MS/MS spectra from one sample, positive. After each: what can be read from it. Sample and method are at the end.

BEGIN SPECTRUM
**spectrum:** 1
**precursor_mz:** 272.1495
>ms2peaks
95.0493 (0.088) "C6H7O+"
109.0649 (0.158) "C7H9O+"
111.0441 (0.205) "C6H7O2+"
112.0757 (0.368) "C6H10NO+"
113.0596 (0.091) "C6H9O2+"
128.0706 (0.095) "C6H10NO2+"
130.0862 (0.091) "C6H12NO2+"
140.0702 (0.073) "C7H10NO2+"
143.0701 (0.068) "C7H11O3+"
165.0548 (0.116)
169.0860 (0.095) "C9H13O3+"
177.0548 (0.335) "C10H9O3+ (loss of C3H13NO2)"
191.1065 (0.107) "C12H15O2+ (loss of CH7NO3)"
194.1176 (0.092) "C11H16NO2+ (loss of C2H6O3)"
195.0643 (0.094)
209.0819 (0.077) "C11H13O4+ (loss of C2H9NO)"
209.1165 (0.098) "C12H17O3+ (loss of CH5NO2)"
212.1275 (0.137) "C11H18NO3+ (loss of C2H4O2)"
219.1024 (0.112) "C13H15O3+ (loss of 2 H2O + NH3)"
222.1127 (0.205) "C12H16NO3+ (loss of CH6O2)"
237.0761 (0.735)
237.1117 (0.241) "C13H17O4+ (loss of H2O + NH3)"
240.0688 (0.087)
240.0888 (0.073)
240.1232 (1.000) "C12H18NO4+ (loss of CH4O)"
240.1588 (0.090)
255.0863 (0.143)
255.1228 (0.138) "C13H19O5+ (loss of NH3)"
END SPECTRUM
C13H22NO5+; most likely C13H21NO5 as [M+H]+. No structure assigned. tR 4.2 min.

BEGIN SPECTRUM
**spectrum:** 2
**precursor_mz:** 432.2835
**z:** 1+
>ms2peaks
93.0701 (0.047) "C7H9+"
95.0854 (0.039) "C7H11+"
97.0645 (0.105) "C6H9O+"
99.0438 (0.049) "C5H7O2+"
101.0596 (0.034) "C5H9O2+"
109.0644 (0.076) "C7H9O+"
113.0594 (0.065) "C6H9O2+"
115.0751 (0.037) "C6H11O2+"
119.0852 (0.042) "C9H11+"
121.0644 (0.036) "C8H9O+"
121.1007 (0.044) "C9H13+"
123.0417 (0.058) "C5H8NaO2+"
123.0800 (0.091)
125.0593 (0.035) "C7H9O2+"
133.1006 (0.042) "C10H13+"
135.0803 (0.038) "C9H11O+"
137.0593 (0.035) "C8H9O2+"
137.0956 (0.041) "C9H13O+"
151.0744 (0.048) "C7H9N3O+•"
165.0536 (0.035) "C7H7N3O2+•"
165.0909 (0.033) "C10H13O2+"
169.0996 (0.034)
191.1052 (0.047)
199.1113 (0.036) "C14H15O+"
241.1223 (0.043)
391.1711 (0.065)
397.2028 (0.190)
432.2812 (1.000) "precursor"
END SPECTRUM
C22H39N3NaO4+; most likely C22H39N3O4 as [M+Na]+. No structure assigned. This ion alone may not settle the call. tR 7.4 min.

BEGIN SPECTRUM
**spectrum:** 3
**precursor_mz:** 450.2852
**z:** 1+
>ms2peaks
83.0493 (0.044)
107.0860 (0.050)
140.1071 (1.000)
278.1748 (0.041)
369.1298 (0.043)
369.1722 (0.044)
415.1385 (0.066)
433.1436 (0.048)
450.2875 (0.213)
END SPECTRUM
Fragments with one fitting formula: 140.1071 C8H14NO+. Tentative formulas, best first: C25H40NO6+ 0.43. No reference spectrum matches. tR 5.4 min.

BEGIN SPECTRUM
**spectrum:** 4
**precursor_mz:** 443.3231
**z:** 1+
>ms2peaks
100.0394 (0.092) "C4H6NO2+"
100.1121 (0.396) "C6H14N+"
111.0439 (0.076) "C6H7O2+"
182.1180 (0.140) "C10H16NO2+"
209.1646 (0.155) "C12H21N2O+"
210.1487 (0.098) "C12H20NO2+"
213.0910 (0.074) "C14H13O2+"
227.1056 (0.091) "C13H13N3O+•"
227.1748 (0.074) "C12H23N2O2+"
243.1021 (0.070) "C15H15O3+"
255.1007 (0.068)
273.1135 (0.068)
287.1260 (0.068)
301.1077 (0.071)
315.1235 (0.071)
343.1183 (0.089)
343.3066 (0.507) "C18H39N4O2+"
361.1285 (0.110)
362.1306 (0.071)
379.1392 (0.109)
380.1368 (0.075)
390.1242 (0.132)
407.1328 (0.108)
407.3051 (0.066)
408.1362 (0.169)
425.1461 (0.072)
425.3109 (0.117)
443.3220 (1.000) "precursor"
END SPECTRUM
C22H43N4O5+; most likely C22H42N4O5 as [M+H]+. No structure assigned. A better scan would help confirm this. tR 3.6 min.
Candidates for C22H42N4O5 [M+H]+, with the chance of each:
  NCCCCCCNC(=O)CCCCC(=O)NCCCCCCNC(=O)CCC(=O)O (in silico) (13%)
  none of these (87%)

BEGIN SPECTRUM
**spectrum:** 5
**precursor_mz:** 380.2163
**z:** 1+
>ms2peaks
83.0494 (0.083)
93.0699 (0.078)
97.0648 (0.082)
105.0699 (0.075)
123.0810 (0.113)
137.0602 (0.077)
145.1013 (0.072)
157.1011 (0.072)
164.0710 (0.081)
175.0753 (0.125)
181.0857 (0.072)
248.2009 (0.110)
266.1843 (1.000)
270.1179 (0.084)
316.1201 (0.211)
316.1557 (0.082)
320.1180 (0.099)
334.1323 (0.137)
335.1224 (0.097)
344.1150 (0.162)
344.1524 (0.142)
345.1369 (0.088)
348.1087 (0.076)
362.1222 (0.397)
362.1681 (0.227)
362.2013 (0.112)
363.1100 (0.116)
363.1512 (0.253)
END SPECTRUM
Fragments with one fitting formula: 157.1011 C12H13+, 145.1013 C11H13+, 137.0602 C8H9O2+, 105.0699 C8H9+, 97.0648 C6H9O+, 93.0699 C7H9+, 83.0494 C5H7O+. Formula: undetermined. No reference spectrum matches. tR 3.7 min.

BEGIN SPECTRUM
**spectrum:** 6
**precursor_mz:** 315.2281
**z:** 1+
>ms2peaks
81.0702 (0.245) "C6H9+"
86.0602 (0.349) "C4H8NO+"
97.0649 (0.272) "C6H9O+"
101.0600 (0.275) "C5H9O2+"
107.0858 (0.279) "C8H11+"
109.0649 (0.429) "C7H9O+"
119.0858 (0.267) "C9H11+"
121.0647 (0.207) "C8H9O+"
121.1014 (0.260) "C9H13+"
123.0805 (0.336)
133.1014 (0.270) "C10H13+"
149.0605 (0.214) "C9H9O2+"
149.0965 (0.237) "C10H13O+"
150.0918 (0.282) "C9H12NO+"
151.0748 (0.227) "C9H11O2+"
159.0804 (0.251) "C11H11O+"
159.1168 (0.205) "C12H15+"
170.1539 (0.578) "C10H20NO+"
173.0963 (0.231) "C12H13O+"
177.0913 (0.280)
178.0865 (0.298)
181.0863 (0.203)
198.1492 (1.000) "C11H20NO2+"
228.1232 (0.253) "C11H18NO4+ (loss of C5H13N)"
255.1572 (0.326)
269.1531 (0.373)
297.1146 (0.204)
297.1485 (0.294)
END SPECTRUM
C16H31N2O4+; most likely C16H30N2O4 as [M+H]+. No structure assigned. Likely class: Carboxylic acids and derivatives. A better scan would help confirm this. tR 6.3 min.

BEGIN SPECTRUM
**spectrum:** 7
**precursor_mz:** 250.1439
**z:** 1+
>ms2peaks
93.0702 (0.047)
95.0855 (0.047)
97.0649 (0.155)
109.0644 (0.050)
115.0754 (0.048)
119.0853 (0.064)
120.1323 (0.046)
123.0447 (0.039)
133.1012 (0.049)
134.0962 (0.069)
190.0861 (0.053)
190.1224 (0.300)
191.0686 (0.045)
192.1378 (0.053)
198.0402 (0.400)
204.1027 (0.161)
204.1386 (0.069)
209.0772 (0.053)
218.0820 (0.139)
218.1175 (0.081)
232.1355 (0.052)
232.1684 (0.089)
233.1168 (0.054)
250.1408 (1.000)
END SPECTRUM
Precursor loses CH4O to 218.1175, CH2O2 to 204.1386, C2H6O to 204.1027, C2H4O2 to 190.1224. Fragments with one fitting formula: 134.0962 C9H12N+, 133.1012 C10H13+, 119.0853 C9H11+, 115.0754 C6H11O2+, 109.0644 C7H9O+, 97.0649 C6H9O+, 95.0855 C7H11+, 93.0702 C7H9+. Formula: undetermined. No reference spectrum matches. tR 7.1 min.

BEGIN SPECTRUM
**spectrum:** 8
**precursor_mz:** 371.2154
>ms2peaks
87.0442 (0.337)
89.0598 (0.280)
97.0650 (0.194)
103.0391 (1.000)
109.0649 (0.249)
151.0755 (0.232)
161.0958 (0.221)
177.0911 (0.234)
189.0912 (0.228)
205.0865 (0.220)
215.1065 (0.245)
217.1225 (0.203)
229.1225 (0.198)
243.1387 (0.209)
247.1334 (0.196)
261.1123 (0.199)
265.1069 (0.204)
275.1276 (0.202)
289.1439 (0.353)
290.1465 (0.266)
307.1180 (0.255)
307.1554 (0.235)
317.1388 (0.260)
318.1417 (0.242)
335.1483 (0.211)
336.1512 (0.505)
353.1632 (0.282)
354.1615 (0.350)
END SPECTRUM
Fragments with one fitting formula: 161.0958 C11H13O+, 151.0755 C9H11O2+, 109.0649 C7H9O+, 103.0391 C4H7O3+, 97.0650 C6H9O+, 89.0598 C4H9O2+, 87.0442 C4H7O2+. Formula: undetermined. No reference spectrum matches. tR 5.1 min.

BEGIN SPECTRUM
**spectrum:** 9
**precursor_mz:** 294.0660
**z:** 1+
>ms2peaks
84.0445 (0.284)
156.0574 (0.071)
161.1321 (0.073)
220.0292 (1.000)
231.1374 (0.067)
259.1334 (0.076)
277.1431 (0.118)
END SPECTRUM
Fragments with one fitting formula: 84.0445 C4H6NO+. Tentative formulas, best first: C12H18Cl2NO3+ 0.21. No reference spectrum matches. tR 7.5 min.

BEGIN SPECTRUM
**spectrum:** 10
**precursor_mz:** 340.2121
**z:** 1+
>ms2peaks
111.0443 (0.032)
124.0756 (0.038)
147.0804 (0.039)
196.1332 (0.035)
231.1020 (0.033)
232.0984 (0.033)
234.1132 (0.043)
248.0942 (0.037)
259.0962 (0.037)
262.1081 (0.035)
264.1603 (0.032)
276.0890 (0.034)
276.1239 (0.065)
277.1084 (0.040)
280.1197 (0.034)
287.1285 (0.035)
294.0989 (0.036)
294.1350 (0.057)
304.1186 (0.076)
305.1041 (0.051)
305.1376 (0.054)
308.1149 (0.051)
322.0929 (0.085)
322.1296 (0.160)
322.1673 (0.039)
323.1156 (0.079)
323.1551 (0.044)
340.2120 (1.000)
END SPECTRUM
Ion formula probably C18H30NO5+. A better scan would help confirm this. tR 3.5 min.

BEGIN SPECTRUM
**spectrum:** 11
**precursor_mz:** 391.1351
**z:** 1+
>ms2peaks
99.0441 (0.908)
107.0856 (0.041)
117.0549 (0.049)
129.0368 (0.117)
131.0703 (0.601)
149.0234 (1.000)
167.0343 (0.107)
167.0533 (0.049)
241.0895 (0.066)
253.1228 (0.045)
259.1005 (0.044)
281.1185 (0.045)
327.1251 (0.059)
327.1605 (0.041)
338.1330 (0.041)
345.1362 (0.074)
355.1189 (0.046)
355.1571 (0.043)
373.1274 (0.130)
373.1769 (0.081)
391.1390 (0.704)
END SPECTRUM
Fragments with one fitting formula: 131.0703 C6H11O3+, 99.0441 C5H7O2+. Formula: undetermined. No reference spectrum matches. tR 4.3 min.

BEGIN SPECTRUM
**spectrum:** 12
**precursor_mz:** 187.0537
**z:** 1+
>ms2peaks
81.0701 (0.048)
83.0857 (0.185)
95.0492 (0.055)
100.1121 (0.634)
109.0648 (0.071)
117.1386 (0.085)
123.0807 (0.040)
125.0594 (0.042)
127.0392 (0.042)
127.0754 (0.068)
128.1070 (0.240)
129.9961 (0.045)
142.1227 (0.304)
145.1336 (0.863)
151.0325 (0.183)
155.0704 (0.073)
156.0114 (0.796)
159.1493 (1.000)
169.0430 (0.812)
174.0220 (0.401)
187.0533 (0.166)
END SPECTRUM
Ion formula probably C7H11N2O2S+. This spectrum alone may not be enough to confirm it. Much of the strong signal is not assigned to this ion. tR 2.8 min.

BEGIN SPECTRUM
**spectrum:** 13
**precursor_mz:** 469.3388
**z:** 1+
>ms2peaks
81.0702 (0.069) "C6H9+"
95.0487 (0.059) "C6H7O+"
98.0968 (0.068) "C6H12N+"
100.1119 (0.186) "C6H14N+"
109.0649 (0.069) "C7H9O+"
111.0444 (0.062) "C6H7O2+"
128.0707 (0.058) "C6H10NO2+"
207.1497 (0.136) "C12H19N2O+"
208.1333 (0.069) "C12H18NO2+"
209.1650 (0.136) "C12H21N2O+"
210.1485 (0.108) "C12H20NO2+"
226.1438 (0.085) "C12H20NO3+"
227.1074 (0.056) "C15H15O2+"
229.0856 (0.062) "C14H13O3+"
267.1008 (0.060)
301.1089 (0.055)
324.2646 (0.172) "C18H34N3O2+"
341.1008 (0.058)
369.1330 (0.083)
370.1360 (0.065)
377.1244 (0.055)
433.1565 (0.055)
433.3159 (0.300)
434.1458 (0.057)
451.1684 (0.079)
451.3279 (1.000) "C24H43N4O4+ (loss of H2O)"
452.1606 (0.064)
469.3383 (0.706) "precursor"
END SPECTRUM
Ion formula probably C24H45N4O5+. tR 3.9 min.

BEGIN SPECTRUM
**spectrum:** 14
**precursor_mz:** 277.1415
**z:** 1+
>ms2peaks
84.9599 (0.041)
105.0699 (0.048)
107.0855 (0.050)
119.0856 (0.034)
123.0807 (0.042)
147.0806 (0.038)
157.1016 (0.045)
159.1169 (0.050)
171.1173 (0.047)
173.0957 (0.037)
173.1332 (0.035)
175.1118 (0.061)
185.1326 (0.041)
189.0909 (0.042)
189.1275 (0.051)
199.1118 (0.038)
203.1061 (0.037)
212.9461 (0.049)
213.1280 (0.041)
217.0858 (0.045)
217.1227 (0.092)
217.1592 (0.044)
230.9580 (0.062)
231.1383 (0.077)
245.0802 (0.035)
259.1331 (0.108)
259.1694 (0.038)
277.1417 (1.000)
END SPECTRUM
Fragments with one fitting formula: 173.0957 C12H13O+, 119.0856 C9H11+, 107.0855 C8H11+, 105.0699 C8H9+. Formula: undetermined. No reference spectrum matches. tR 7.0 min.

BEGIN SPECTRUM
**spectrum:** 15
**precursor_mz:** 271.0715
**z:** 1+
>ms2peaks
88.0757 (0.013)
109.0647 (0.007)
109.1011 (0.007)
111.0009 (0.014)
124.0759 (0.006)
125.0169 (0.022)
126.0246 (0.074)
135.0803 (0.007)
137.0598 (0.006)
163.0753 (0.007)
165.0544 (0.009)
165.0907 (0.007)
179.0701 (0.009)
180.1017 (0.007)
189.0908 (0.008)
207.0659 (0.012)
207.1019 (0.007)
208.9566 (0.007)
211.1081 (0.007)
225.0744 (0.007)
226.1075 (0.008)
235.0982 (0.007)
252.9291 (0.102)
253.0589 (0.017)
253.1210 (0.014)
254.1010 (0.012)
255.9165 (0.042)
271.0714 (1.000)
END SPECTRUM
Fragments with one fitting formula: 137.0598 C8H9O2+, 135.0803 C9H11O+, 109.1011 C8H13+, 109.0647 C7H9O+, 88.0757 C4H10NO+. Formula: undetermined. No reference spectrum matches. tR 2.6 min.

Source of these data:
Source given for the study: environmental samples
MS platform: Q Exactive
This injection: extract: PPL solid-phase extraction, methanol eluate; material: seawater dissolved organic matter extract; setting: dark incubation experiment
Dataset: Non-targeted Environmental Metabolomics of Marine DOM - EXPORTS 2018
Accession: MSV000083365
